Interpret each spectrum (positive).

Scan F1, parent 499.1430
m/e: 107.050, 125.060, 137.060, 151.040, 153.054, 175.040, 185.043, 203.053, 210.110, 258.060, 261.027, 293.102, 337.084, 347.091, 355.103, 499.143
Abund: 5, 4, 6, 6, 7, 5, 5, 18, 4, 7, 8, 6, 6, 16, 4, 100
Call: Small ions: 125.060 C7H9O2+, 107.050 C7H7O+. Observed at 1.9 min.

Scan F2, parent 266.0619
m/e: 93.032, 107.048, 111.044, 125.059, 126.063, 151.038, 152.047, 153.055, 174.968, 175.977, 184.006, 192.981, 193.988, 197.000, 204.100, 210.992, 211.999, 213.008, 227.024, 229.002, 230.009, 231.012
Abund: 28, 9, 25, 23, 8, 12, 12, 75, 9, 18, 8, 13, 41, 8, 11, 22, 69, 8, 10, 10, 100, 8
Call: Small ions: 153.055 C8H9O3+, 125.059 C7H9O2+, 111.044 C6H7O2+. Observed at 2.8 min.

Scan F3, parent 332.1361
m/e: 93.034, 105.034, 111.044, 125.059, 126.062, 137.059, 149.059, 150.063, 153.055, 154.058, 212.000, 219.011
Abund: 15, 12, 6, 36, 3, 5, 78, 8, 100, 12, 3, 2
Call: Small ions: 153.055 C8H9O3+, 111.044 C6H7O2+, 93.034 C6H5O+. Observed at 1.3 min.

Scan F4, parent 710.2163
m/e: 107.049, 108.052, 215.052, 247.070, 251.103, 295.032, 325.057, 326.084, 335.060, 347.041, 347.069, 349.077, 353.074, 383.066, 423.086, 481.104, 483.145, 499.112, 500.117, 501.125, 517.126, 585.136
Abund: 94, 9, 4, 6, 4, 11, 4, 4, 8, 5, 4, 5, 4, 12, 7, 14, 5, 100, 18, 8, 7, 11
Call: Small ions: 107.049 C7H7O+. Candidate ion formulas, none certain: C32H37N3NaO14+, score 0.09. Observed at 3.0 min.

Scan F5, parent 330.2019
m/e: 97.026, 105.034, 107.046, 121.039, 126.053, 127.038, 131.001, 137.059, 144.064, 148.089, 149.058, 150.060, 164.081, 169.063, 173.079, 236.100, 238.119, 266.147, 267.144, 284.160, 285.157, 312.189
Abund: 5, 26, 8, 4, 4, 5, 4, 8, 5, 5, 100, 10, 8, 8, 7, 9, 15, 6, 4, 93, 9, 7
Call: Mass differences fit C2H6O to 284.160. Small ions: 144.064 C6H10NO3+. Observed at 3.1 min.

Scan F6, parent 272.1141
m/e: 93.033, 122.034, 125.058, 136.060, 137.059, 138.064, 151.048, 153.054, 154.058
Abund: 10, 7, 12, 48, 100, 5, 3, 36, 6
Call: Candidate ion formulas, none certain: C12H18NO6+, score 0.13. Observed at 2.4 min.

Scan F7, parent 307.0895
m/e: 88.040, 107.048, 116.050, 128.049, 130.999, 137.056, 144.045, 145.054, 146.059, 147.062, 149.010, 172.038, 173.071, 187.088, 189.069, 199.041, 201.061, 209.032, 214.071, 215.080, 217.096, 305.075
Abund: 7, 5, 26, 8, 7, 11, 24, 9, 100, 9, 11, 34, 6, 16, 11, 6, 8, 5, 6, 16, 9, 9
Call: Small ions: 128.049 C9H6N+, 116.050 C8H6N+. Observed at 1.3 min.

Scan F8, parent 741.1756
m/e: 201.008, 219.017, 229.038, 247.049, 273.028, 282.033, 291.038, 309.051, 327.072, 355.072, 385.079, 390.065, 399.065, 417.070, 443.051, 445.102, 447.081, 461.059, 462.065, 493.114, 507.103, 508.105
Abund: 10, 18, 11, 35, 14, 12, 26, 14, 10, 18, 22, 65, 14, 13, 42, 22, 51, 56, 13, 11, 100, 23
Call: Mass differences fit C12H20O10 to 417.070. Candidate ion formulas, none certain: C34H33N2O17+, score 0.09. Observed at 1.7 min.

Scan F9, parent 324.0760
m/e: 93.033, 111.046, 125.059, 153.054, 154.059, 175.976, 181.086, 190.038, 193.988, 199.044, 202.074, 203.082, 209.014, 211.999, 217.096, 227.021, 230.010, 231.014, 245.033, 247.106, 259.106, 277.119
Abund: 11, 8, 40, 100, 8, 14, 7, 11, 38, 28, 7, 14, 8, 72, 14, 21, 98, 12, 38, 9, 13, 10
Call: Small ions: 125.059 C7H9O2+. Observed at 2.7 min.

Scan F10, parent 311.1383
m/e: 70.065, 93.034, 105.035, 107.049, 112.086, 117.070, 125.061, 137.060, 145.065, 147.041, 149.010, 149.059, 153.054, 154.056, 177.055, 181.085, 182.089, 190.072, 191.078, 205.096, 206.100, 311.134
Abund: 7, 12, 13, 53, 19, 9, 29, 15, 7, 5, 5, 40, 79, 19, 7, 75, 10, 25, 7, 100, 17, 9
annotation: C4H8N+, C6H5O+, -, C7H7O+, -, C9H9+, -, C8H9O2+, C10H9O+, -, -, C9H9O2+, C8H9O3+, -, C10H9O3+, C10H13O3+, -, -, -, C11H13N2O2+, -, -
Call: Best ion formula, uncertain: C18H19N2O3+. Observed at 3.1 min.

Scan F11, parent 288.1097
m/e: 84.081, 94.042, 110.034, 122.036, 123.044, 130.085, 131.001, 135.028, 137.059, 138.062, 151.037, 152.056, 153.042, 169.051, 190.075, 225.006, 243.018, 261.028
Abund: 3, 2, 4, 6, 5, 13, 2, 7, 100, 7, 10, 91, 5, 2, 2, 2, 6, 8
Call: Unassigned. Observed at 1.8 min.

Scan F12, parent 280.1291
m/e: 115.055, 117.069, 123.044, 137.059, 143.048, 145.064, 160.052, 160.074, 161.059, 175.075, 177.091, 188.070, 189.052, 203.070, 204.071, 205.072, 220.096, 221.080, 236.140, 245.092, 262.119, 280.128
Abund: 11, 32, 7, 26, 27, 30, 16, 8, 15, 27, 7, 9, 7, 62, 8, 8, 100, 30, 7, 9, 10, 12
annotation: C9H7+, C9H9+, C7H7O2+, C8H9O2+, C10H7O+, C10H9O+, C10H8O2+•, -, C10H9O2+, C11H11O2+, C11H13O2+, C11H10NO2+ (loss of C2H8N2O2), -, C12H11O3+ (loss of CH7N3O), -, -, C12H14NO3+ (loss of CH4N2O), C12H13O4+ (loss of CH5N3), -, C13H13N2O3+ (loss of H2O + NH3), C13H16N3O3+ (loss of H2O), C13H18N3O4+ (precursor)
Call: Best ion formula, uncertain: C13H18N3O4+. Observed at 2.9 min.

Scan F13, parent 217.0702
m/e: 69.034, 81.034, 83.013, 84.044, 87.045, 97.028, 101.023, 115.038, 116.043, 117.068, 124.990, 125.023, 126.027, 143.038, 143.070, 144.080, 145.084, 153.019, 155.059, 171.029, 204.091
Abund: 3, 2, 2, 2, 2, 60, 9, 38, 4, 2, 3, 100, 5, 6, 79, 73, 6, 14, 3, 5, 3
annotation: -, -, -, -, -, C5H5O2+, C4H5O3+, C5H7O3+, -, -, -, C6H5O3+ (loss of C3H8O3), -, -, C7H11O3+ (loss of C2H2O3), -, -, C7H5O4+ (loss of C2H8O2), -, C7H7O5+ (loss of C2H6O), -
Call: Ion C9H13O6+, likely [M+H]+ of C9H12O6; structure open. Observed at 1.5 min.

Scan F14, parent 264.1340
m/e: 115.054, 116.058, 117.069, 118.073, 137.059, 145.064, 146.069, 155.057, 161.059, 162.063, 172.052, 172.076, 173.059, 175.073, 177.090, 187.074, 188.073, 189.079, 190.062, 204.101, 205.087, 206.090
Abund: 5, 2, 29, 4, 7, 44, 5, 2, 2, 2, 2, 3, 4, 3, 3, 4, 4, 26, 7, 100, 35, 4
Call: Small ions: 117.069 C9H9+, 115.054 C9H7+. Observed at 3.2 min.

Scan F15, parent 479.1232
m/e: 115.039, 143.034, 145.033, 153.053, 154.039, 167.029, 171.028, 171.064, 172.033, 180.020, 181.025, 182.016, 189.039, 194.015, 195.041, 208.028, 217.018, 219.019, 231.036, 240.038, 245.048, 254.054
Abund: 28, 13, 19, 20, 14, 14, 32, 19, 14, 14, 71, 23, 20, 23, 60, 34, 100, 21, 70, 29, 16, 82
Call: Small ions: 143.034 C6H7O4+, 115.039 C5H7O3+. Observed at 1.7 min.

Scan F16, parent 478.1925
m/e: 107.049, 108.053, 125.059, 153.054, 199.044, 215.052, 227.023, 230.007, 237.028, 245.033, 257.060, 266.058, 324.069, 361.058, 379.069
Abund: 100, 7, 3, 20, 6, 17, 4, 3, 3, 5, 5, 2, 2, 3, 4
annotation: C7H7O+, -, -, C8H9O3+, C5H11O8+, -, -, -, -, -, -, -, -, -, -
Call: Ion C20H32NO12+, likely [M+NH4]+ of C20H28O12; structure open. Observed at 2.8 min.

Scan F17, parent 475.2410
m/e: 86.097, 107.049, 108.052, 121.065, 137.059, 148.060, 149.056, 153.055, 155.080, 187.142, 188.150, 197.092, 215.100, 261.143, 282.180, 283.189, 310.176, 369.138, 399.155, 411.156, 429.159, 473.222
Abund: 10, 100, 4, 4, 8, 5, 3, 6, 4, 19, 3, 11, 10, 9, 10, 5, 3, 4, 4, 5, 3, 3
annotation: C5H12N+, C7H7O+, -, -, C8H9O2+, C5H10NO4+, -, C8H9O3+, C7H11N2O2+, -, -, C9H13N2O3+, -, C11H21N2O5+, C14H24N3O3+, C16H27O4+, -, -, -, -, -, -
Call: Best ion formula, uncertain: C20H35N4O9+. A better scan would help confirm this. Observed at 3.0 min.

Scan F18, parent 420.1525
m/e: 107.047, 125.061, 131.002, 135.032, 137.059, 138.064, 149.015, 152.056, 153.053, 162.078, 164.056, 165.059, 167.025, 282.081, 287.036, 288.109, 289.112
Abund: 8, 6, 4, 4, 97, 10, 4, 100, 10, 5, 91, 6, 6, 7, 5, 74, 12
annotation: -, -, -, -, C8H9O2+, -, -, C5H6N5O+, C8H9O3+, -, C6H6N5O+, -, -, -, -, -, -
Call: Best ion formula, uncertain: C18H22N5O7+. Observed at 2.9 min.

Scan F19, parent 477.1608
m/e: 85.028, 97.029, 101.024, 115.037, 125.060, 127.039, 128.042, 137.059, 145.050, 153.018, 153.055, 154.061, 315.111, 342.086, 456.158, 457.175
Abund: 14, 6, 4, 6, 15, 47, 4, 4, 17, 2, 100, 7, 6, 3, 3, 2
annotation: C4H5O2+, C5H5O2+, -, -, C7H9O2+, C6H7O3+, -, -, -, -, C8H9O3+, -, -, -, -, -
Call: Ion C20H29O13+, likely [M+H]+ of C20H28O13; structure open. Class: Organooxygen compounds. Observed at 2.7 min.
Ranked candidates for C20H28O13 [M+H]+: COc1cc(C=O)ccc1OCC1OC(OC2(CO)OC(CO)C(O)C2O)C(O)C(O)C1O (6%) | COc1cc(C=O)ccc1OC1OC(COC2OC(CO)C(O)C(O)C2O)C(O)C(O)C1O (in silico) (4%) | COc1cc(C=O)ccc1OCC1(OC2OC(CO)C(O)C(O)C2O)OC(CO)C(O)C1O (4%) | not listed (86%)

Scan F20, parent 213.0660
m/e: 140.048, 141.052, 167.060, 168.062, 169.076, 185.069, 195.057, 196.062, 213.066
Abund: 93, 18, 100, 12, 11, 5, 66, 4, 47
annotation: C10H6N+ (loss of C2H3NO2), -, C11H7N2+ (loss of CH2O2), -, C11H9N2+ (loss of CO2), -, -, -, C12H9N2O2+ (precursor)
Call: Ion C12H9N2O2+, likely [M+H]+ of C12H8N2O2; structure open. The call may need more than this one scan. Observed at 2.5 min.
Ranked candidates for C12H8N2O2 [M+H]+: 9H-pyrido[3,4-b]indole-3-carboxylic acid, O=C(O)c1cc2c(cn1)[nH]c1ccccc12 (31%) | 9H-Pyrido[3,4-b]indole-1-carboxylic acid, O=C(O)c1nccc2c1[nH]c1ccccc12 (3%) | not listed (66%)

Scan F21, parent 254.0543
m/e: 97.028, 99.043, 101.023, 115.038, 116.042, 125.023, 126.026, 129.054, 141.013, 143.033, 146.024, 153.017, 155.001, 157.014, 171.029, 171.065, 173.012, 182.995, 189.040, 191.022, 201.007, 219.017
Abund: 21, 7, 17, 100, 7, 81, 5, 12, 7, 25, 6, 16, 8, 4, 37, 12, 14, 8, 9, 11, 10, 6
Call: Small ions: 125.023 C6H5O3+, 115.038 C5H7O3+, 101.023 C4H5O3+, 97.028 C5H5O2+. Observed at 1.5 min.

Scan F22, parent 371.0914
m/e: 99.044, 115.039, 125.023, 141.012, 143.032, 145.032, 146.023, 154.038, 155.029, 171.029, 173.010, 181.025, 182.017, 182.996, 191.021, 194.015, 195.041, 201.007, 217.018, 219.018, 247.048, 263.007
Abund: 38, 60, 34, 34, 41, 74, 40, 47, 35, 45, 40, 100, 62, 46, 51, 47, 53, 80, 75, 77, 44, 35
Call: Small ions: 171.029 C7H7O5+, 125.023 C6H5O3+, 115.039 C5H7O3+, 99.044 C5H7O2+. Observed at 1.5 min.

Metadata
Source given for the study: food metagenome
Mass spectrometer: maXis
Run details: extract: ethanol-water; material: food; method: C18 reverse phase, positive ESI, maXis Impact HD
Data set: GFOP - Food - Plate1-26;28
Keywords: Food, Global FoodOmics, GFOP, Beverage
Repository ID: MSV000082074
